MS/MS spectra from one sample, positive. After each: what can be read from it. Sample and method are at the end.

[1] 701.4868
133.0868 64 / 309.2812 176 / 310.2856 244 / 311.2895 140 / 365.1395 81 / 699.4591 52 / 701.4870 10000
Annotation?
Tentatively CCCCCCCCC=CCCCCCCCC(=O)OCCOCCOCCOCCOCCOCCOCCOCCOCCO or a related isomer (C36H70O11, [M+Na]+). Confidence 0.59. Eluted at 8.5 min.
Ranked candidates for C36H70O11 [M+Na]+: 59% CCCCCCCCC=CCCCCCCCC(=O)OCCOCCOCCOCCOCCOCCOCCOCCOCCO; 41% none of these
Fragment ions: 133.0868 C6H13O3+; 309.2812 C20H37O2+; 701.4870 C36H70NaO11+ precursor

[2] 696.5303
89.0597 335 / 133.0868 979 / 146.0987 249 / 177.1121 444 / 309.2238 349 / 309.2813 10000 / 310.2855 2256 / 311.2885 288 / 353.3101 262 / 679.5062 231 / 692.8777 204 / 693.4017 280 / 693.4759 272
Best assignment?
Tentatively CCCCCCCCC=CCCCCCCCC(=O)OCCOCCOCCOCCOCCOCCOCCOCCOCCO or a related isomer (C36H70O11, [M+NH4]+). Confidence 0.55. Eluted at 8.5 min.
Ranked candidates for C36H70O11 [M+NH4]+: 55% CCCCCCCCC=CCCCCCCCC(=O)OCCOCCOCCOCCOCCOCCOCCOCCOCCO; 45% none of these
Fragment ions: 133.0868 C6H13O3+; 177.1121 C8H17O4+; 309.2813 C20H37O2+

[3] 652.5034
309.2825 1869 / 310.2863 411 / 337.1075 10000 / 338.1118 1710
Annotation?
The ion is C34H70NO10+. Eluted at 8.5 min.

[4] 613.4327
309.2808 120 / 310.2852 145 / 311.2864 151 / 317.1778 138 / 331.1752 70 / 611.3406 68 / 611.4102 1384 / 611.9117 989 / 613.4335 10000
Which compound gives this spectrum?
The ion is C32H62NaO9+. Another ion of the same compound would help confirm this. Eluted at 8.5 min.

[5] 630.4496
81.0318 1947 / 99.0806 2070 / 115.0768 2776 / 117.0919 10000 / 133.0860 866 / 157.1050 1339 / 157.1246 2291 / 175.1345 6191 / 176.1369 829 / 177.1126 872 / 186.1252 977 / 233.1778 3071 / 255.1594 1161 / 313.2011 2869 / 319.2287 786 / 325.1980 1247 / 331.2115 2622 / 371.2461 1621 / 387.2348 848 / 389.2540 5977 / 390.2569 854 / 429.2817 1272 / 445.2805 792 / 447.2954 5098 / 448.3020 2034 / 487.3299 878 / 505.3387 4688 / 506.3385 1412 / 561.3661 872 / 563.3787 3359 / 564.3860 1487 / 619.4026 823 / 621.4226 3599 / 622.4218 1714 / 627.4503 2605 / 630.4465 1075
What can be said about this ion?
Best ion formula, uncertain: C32H65NNaO9+. Another ion of the same compound would help confirm this. Confidence 0.77. Eluted at 8.6 min.
Fragment ions: 99.0806 C6H11O+; 115.0768 C6H11O2+; 117.0919 C6H13O2+; 175.1345 C9H19O3+; 387.2348 C18H36NaO7+; 429.2817 C21H42NaO7+; 445.2805 C21H42NaO8+; 487.3299 C24H48NaO8+

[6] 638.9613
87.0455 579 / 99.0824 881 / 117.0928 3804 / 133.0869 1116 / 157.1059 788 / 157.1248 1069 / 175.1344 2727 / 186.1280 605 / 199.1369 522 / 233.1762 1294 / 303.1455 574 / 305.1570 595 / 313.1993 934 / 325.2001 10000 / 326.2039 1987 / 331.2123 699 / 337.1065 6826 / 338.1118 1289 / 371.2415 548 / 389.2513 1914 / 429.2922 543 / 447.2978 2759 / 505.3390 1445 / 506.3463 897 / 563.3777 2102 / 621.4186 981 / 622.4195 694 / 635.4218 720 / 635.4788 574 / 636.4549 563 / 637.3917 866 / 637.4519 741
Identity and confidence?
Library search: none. Formula: undetermined. Low-mass fragments fit 117.0928 C6H13O2+, 99.0824 C6H11O+, 87.0455 C4H7O2+. Eluted at 8.7 min.

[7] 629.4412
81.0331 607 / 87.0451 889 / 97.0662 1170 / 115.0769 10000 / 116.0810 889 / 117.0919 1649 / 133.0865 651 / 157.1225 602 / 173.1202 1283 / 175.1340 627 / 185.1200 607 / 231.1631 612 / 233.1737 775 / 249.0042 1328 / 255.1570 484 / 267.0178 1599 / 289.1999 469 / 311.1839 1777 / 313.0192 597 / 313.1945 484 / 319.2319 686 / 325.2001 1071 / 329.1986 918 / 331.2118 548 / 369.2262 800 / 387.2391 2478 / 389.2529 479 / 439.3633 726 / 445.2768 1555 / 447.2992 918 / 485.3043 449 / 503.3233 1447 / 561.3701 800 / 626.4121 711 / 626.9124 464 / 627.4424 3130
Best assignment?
Best ion formula, uncertain: C36H62NaO7+. A better scan would help confirm this. Confidence 0.72. Eluted at 8.7 min.
Fragment ions: 87.0451 C4H7O2+; 97.0662 C6H9O+; 115.0769 C6H11O2+; 117.0919 C6H13O2+; 157.1225 C9H17O2+; 175.1340 C9H19O3+; 233.1737 C12H25O4+; 289.1999 C15H29O5+; 329.1986 C17H29O6+

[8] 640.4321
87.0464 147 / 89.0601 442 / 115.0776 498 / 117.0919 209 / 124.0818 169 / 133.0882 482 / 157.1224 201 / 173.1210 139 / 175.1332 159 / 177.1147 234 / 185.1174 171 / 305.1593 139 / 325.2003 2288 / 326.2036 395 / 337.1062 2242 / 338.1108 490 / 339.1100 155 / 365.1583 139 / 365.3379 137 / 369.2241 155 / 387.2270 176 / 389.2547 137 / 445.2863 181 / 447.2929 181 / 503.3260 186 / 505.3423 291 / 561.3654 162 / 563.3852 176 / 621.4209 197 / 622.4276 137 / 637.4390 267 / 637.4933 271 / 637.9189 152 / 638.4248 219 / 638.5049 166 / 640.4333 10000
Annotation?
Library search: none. Candidate ion formulas, none certain: C35H63NO7P+ (score 0.28, explains 86%). Low-mass fragments fit 89.0601 C4H9O2+. Commonly read as 89.0601 (polyethylene glycol unit), though other structures fit. Eluted at 8.7 min.

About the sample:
Source: Homo sapiens
Instrument: maXis
Preparation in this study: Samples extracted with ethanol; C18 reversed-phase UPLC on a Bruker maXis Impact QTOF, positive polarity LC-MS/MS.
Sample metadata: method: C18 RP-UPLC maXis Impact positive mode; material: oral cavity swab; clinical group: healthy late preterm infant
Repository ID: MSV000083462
